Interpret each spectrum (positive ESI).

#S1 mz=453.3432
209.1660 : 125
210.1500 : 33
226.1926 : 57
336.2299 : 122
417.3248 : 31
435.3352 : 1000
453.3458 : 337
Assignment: Tentatively O=C1CCCCC(=O)NCCCCCCNC(=O)CCCCC(=O)NCCCCCCN1 (C24H44N4O4, [M+H]+). Likely class: Lactams. Elutes at 44.5 min.
Fragment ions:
453.3458: precursor
435.3352: C24H43N4O3+ loss of H2O
209.1660: C12H21N2O+
Possible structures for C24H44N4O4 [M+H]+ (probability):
O=C1CCCCC(=O)NCCCCCCNC(=O)CCCCC(=O)NCCCCCCN1: 64%
O=C1CCCCCNC(=O)CCCCCNC(=O)CCCCCNC(=O)CCCCCN1: 8%
not listed: 28%

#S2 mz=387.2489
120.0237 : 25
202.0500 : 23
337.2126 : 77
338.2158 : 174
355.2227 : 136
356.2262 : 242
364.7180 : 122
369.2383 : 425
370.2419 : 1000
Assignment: The ion is C19H35N2O6+. A better scan would help confirm this. Some main peaks are unassigned, so the spectrum may be mixed. Elutes at 44.6 min.

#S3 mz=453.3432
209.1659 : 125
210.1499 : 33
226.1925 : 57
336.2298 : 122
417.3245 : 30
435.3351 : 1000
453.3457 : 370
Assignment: Tentatively O=C1CCCCC(=O)NCCCCCCNC(=O)CCCCC(=O)NCCCCCCN1 (C24H44N4O4, [M+H]+). Likely class: Lactams. Elutes at 45.1 min.
Fragment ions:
453.3457: precursor
435.3351: C24H43N4O3+ loss of H2O
209.1659: C12H21N2O+
Possible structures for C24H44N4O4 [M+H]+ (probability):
O=C1CCCCC(=O)NCCCCCCNC(=O)CCCCC(=O)NCCCCCCN1: 64%
O=C1CCCCCNC(=O)CCCCCNC(=O)CCCCCNC(=O)CCCCCN1: 8%
not listed: 28%

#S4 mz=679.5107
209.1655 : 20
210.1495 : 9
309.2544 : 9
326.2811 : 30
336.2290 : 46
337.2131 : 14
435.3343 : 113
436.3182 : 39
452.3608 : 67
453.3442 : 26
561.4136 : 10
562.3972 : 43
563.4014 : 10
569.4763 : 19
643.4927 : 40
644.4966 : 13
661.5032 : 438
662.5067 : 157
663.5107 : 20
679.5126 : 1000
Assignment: Tentatively O=C1CCCCC(=O)NCCCCCCNC(=O)CCCCC(=O)NCCCCCCNC(=O)CCCCC(=O)NCCCCCCN1 (C36H66N6O6, [M+H]+). Elutes at 45.1 min.
Fragment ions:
679.5126: precursor
661.5032: C36H65N6O5+ loss of H2O
643.4927: C36H63N6O4+ loss of 2 H2O
562.3972: C30H52N5O5+
453.3442: C24H45N4O4+
452.3608: C24H46N5O3+
436.3182: C24H42N3O4+
435.3343: C24H43N4O3+
336.2290: C18H30N3O3+
326.2811: C18H36N3O2+
209.1655: C12H21N2O+
Possible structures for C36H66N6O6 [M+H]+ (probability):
O=C1CCCCC(=O)NCCCCCCNC(=O)CCCCC(=O)NCCCCCCNC(=O)CCCCC(=O)NCCCCCCN1: 63%
not listed: 37%

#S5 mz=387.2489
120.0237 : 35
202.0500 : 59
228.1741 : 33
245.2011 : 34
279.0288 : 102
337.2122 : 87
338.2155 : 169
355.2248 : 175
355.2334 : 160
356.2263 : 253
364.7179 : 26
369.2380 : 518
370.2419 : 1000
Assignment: The ion is C19H35N2O6+. A better scan would help confirm this. Some main peaks are unassigned, so the spectrum may be mixed. Elutes at 45.3 min.

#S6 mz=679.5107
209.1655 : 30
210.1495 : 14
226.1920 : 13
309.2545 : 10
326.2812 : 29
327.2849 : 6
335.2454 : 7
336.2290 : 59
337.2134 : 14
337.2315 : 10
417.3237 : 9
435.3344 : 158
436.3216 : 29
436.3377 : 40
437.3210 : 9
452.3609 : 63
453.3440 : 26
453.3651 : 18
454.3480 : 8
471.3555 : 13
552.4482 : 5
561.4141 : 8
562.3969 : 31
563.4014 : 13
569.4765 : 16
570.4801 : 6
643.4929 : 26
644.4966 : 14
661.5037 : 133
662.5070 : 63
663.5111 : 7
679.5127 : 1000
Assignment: Likely formula C36H66N6O6 ([M+H]+, ion C36H67N6O6+). Elutes at 45.5 min.
Fragment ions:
679.5127: precursor
661.5037: C36H65N6O5+ loss of H2O
643.4929: C36H63N6O4+ loss of 2 H2O
562.3969: C30H52N5O5+
453.3440: C24H45N4O4+
452.3609: C24H46N5O3+
435.3344: C24H43N4O3+
336.2290: C18H30N3O3+
335.2454: C18H31N4O2+
326.2812: C18H36N3O2+
309.2545: C18H33N2O2+
226.1920: C12H24N3O+
210.1495: C12H20NO2+
209.1655: C12H21N2O+
Possible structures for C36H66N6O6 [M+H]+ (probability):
O=C1CCCCC(=O)NCCCCCCNC(=O)CCCCC(=O)NCCCCCCNC(=O)CCCCC(=O)NCCCCCCN1: 17%
not listed: 83%

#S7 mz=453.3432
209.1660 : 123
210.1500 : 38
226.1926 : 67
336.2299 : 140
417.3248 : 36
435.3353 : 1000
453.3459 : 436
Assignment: Tentatively O=C1CCCCC(=O)NCCCCCCNC(=O)CCCCC(=O)NCCCCCCN1 (C24H44N4O4, [M+H]+). Likely class: Lactams. Elutes at 45.6 min.
Fragment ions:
453.3459: precursor
435.3353: C24H43N4O3+ loss of H2O
209.1660: C12H21N2O+
Possible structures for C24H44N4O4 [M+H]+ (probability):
O=C1CCCCC(=O)NCCCCCCNC(=O)CCCCC(=O)NCCCCCCN1: 65%
O=C1CCCCCNC(=O)CCCCCNC(=O)CCCCCNC(=O)CCCCCN1: 8%
not listed: 27%

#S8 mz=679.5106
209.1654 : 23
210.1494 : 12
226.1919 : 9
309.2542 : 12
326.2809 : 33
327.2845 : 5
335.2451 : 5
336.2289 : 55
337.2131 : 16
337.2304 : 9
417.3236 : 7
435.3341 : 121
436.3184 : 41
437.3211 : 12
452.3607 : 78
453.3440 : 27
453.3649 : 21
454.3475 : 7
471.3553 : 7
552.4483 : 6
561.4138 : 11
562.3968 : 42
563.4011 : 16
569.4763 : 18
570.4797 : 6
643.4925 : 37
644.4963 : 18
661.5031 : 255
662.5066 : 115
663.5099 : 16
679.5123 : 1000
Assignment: Likely formula C36H66N6O6 ([M+H]+, ion C36H67N6O6+). Elutes at 46.0 min.
Fragment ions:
679.5123: precursor
661.5031: C36H65N6O5+ loss of H2O
643.4925: C36H63N6O4+ loss of 2 H2O
562.3968: C30H52N5O5+
453.3440: C24H45N4O4+
452.3607: C24H46N5O3+
436.3184: C24H42N3O4+
435.3341: C24H43N4O3+
336.2289: C18H30N3O3+
326.2809: C18H36N3O2+
309.2542: C18H33N2O2+
210.1494: C12H20NO2+
209.1654: C12H21N2O+
Possible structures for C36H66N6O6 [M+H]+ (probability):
O=C1CCCCC(=O)NCCCCCCNC(=O)CCCCC(=O)NCCCCCCNC(=O)CCCCC(=O)NCCCCCCN1: 17%
not listed: 83%

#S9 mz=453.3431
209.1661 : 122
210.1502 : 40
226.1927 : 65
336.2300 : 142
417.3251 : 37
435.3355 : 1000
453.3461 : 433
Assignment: Tentatively O=C1CCCCC(=O)NCCCCCCNC(=O)CCCCC(=O)NCCCCCCN1 (C24H44N4O4, [M+H]+). Likely class: Lactams. Elutes at 46.2 min.
Fragment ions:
453.3461: precursor
435.3355: C24H43N4O3+ loss of H2O
210.1502: C12H20NO2+
209.1661: C12H21N2O+
Possible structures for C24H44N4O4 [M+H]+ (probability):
O=C1CCCCC(=O)NCCCCCCNC(=O)CCCCC(=O)NCCCCCCN1: 65%
O=C1CCCCCNC(=O)CCCCCNC(=O)CCCCCNC(=O)CCCCCN1: 8%
not listed: 27%

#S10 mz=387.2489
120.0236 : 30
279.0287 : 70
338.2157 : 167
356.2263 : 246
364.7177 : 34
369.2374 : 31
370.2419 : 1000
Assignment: Tentative composition C19H35N2O6+. A better scan would help confirm this. Some main peaks are unassigned, so the spectrum may be mixed. Elutes at 46.4 min.

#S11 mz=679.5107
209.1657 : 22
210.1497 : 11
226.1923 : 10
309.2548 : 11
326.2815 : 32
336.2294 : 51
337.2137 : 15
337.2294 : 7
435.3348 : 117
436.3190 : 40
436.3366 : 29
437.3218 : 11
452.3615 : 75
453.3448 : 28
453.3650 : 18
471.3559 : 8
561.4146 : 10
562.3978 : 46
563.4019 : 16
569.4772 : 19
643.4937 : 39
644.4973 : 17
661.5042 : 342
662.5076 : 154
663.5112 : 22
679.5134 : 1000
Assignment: Likely formula C36H66N6O6 ([M+H]+, ion C36H67N6O6+). Elutes at 46.7 min.
Fragment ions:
679.5134: precursor
661.5042: C36H65N6O5+ loss of H2O
643.4937: C36H63N6O4+ loss of 2 H2O
562.3978: C30H52N5O5+
453.3448: C24H45N4O4+
452.3615: C24H46N5O3+
436.3190: C24H42N3O4+
435.3348: C24H43N4O3+
336.2294: C18H30N3O3+
209.1657: C12H21N2O+
Possible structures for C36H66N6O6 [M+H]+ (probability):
O=C1CCCCC(=O)NCCCCCCNC(=O)CCCCC(=O)NCCCCCCNC(=O)CCCCC(=O)NCCCCCCN1: 17%
not listed: 83%

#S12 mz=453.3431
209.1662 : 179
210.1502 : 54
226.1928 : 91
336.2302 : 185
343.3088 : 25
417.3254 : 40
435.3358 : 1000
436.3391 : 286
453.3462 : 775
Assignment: Tentatively O=C1CCCCC(=O)NCCCCCCNC(=O)CCCCC(=O)NCCCCCCN1 (C24H44N4O4, [M+H]+). Elutes at 46.9 min.
Fragment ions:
453.3462: precursor
435.3358: C24H43N4O3+ loss of H2O
210.1502: C12H20NO2+
209.1662: C12H21N2O+
Possible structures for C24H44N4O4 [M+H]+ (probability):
O=C1CCCCC(=O)NCCCCCCNC(=O)CCCCC(=O)NCCCCCCN1: 65%
O=C1CCCCCNC(=O)CCCCCNC(=O)CCCCCNC(=O)CCCCCN1: 8%
not listed: 27%

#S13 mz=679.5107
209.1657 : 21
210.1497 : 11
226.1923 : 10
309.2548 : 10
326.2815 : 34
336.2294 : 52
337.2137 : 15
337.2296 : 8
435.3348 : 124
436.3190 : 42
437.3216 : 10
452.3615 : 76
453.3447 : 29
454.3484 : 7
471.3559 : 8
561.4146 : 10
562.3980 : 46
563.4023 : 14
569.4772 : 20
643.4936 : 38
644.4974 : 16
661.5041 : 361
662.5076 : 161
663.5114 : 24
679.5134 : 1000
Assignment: Likely formula C36H66N6O6 ([M+H]+, ion C36H67N6O6+). Elutes at 47.3 min.
Fragment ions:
679.5134: precursor
661.5041: C36H65N6O5+ loss of H2O
643.4936: C36H63N6O4+ loss of 2 H2O
562.3980: C30H52N5O5+
453.3447: C24H45N4O4+
452.3615: C24H46N5O3+
436.3190: C24H42N3O4+
435.3348: C24H43N4O3+
336.2294: C18H30N3O3+
209.1657: C12H21N2O+
Possible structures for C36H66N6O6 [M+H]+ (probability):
O=C1CCCCC(=O)NCCCCCCNC(=O)CCCCC(=O)NCCCCCCNC(=O)CCCCC(=O)NCCCCCCN1: 17%
not listed: 83%

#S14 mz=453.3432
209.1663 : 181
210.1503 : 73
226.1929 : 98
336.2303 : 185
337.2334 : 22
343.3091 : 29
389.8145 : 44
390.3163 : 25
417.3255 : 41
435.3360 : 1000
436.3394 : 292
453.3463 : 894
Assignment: Tentatively O=C1CCCCC(=O)NCCCCCCNC(=O)CCCCC(=O)NCCCCCCN1 (C24H44N4O4, [M+H]+). Likely class: Lactams. Elutes at 47.5 min.
Fragment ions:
453.3463: precursor
435.3360: C24H43N4O3+ loss of H2O
210.1503: C12H20NO2+
209.1663: C12H21N2O+
Possible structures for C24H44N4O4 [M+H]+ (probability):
O=C1CCCCC(=O)NCCCCCCNC(=O)CCCCC(=O)NCCCCCCN1: 65%
O=C1CCCCCNC(=O)CCCCCNC(=O)CCCCCNC(=O)CCCCCN1: 8%
not listed: 27%

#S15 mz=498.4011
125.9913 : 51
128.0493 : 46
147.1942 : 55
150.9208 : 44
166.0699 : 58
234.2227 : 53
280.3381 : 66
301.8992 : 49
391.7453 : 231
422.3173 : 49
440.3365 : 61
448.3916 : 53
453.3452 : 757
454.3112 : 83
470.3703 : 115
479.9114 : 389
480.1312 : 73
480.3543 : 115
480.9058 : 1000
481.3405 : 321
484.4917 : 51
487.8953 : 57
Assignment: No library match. No formula scored well. Mass differences fit C2H4 to 470.3703, C2H7N to 453.3452. Elutes at 47.5 min.

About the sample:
Source given for the study: environmental samples
MS platform: LTQ Orbitrap Velos Pro
Preparation in this study: Filtered stream water, nano-HPLC on in-house C18 column (ACN/water/formic acid gradient), LTQ Orbitrap Velos Pro, positive ESI, data-dependent top 5 CID MS2.
Sample metadata: time: day 7; microcosm type: abiotic; setting: Alex Branch stream; health: hydraulic fracturing impacted; material: stream water; treatment: DBNPA biocide
Data set: The impacts of the biocide 2-2-dibromo-3-nitrilopropionamide on microbial community structure and degradation potential in streams impacted by hydraulic fracturing activity
MassIVE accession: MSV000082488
